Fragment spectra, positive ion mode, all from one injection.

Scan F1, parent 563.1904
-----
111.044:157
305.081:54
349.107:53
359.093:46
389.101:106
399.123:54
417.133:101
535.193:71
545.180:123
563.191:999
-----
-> Ion formula probably C31H31O10+. tR 5.6 min.
Assigned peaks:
  111.044 C6H7O2+
  305.081 C19H13O4+
  349.107 C21H17O5+
  389.101 C23H17O6+
  399.123 C25H19O5+
  417.133 C25H21O6+
  545.180 C31H29O9+ loss of H2O
  563.191 C31H31O10+ precursor
Candidates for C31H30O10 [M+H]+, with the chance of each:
  Moromycin B, CC1OC2OC3C(C)OC(c4ccc5c(c4O)C(=O)c4ccc6c(c4C5=O)C(=O)CC(C)(O)C6)CC3OC2CC1=O 0.25
  Grincamycin L, CC1OC(OC2CCC(c3ccc4c(c3O)C(=O)c3cc5c(c(O)c3C4=O)CC(C)(O)CC5=O)OC2C)C=CC1=O 0.21
  something else 0.54

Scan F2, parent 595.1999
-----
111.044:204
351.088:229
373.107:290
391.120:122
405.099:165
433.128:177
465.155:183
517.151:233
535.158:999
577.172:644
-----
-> Mass differences fit C6H6 to 517.151. Fragments with one fitting formula: 111.044 C6H7O2+. tR 7.0 min.

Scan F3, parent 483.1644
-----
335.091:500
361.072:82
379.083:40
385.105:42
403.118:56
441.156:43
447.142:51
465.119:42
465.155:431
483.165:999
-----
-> Ion formula probably C26H27O9+. tR 6.5 min.
Assigned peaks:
  335.091 C20H15O5+
  403.118 C24H19O6+ loss of C2H8O3
  447.142 C26H23O7+ loss of 2 H2O
  465.155 C26H25O8+ loss of H2O
  483.165 C26H27O9+ precursor

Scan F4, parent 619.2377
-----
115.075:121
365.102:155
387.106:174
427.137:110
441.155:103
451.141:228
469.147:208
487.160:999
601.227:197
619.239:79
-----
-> Mass differences fit H2O to 601.227. Fragments with one fitting formula: 115.075 C6H11O2+. Ranked ion formulas (unconfirmed): C31H38F2N2O7P+ 0.48; C32H38ClF2N2O6+ 0.48. tR 5.2 min.

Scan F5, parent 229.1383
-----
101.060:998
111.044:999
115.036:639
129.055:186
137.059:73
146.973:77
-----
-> Not annotated. tR 2.3 min.

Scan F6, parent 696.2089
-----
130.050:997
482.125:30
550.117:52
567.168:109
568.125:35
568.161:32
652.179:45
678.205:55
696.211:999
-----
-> Mass differences fit C5H7NO3 to 567.168. Fragments with one fitting formula: 130.050 C5H8NO3+. Ranked ion formulas (unconfirmed): C38H34NO12+ 0.35. tR 6.2 min.

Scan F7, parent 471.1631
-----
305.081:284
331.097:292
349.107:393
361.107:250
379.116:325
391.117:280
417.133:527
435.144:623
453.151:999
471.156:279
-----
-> C25H27O9+; most likely C25H26O9 as [M+H]+. No structure assigned. tR 5.1 min.
Assigned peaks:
  305.081 C19H13O4+
  349.107 C21H17O5+
  361.107 C22H17O5+
  379.116 C22H19O6+ loss of C3H8O3
  391.117 C23H19O6+ loss of C2H8O3
  417.133 C25H21O6+ loss of 3 H2O
  435.144 C25H23O7+ loss of 2 H2O

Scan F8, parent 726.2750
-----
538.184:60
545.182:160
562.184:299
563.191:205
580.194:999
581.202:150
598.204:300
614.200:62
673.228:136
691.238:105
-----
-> Mass differences fit H2O + NH3 to 691.238. Ranked ion formulas (unconfirmed): C37H44NO14+ 0.42. tR 7.1 min.

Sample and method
Source: Streptomyces sp. MBT84
Instrument: Shimadzu 9030 QTOF mass spectrometer
Study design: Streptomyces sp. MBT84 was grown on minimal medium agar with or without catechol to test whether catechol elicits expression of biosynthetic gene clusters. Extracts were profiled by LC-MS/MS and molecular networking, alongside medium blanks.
Treatment: catechol
Material: agar culture extract
Dose: 100 µM
Medium: minimal medium agar with 1% glycerol, 0.5% mannitol, 25 mM TES
Time: 5 days
Study: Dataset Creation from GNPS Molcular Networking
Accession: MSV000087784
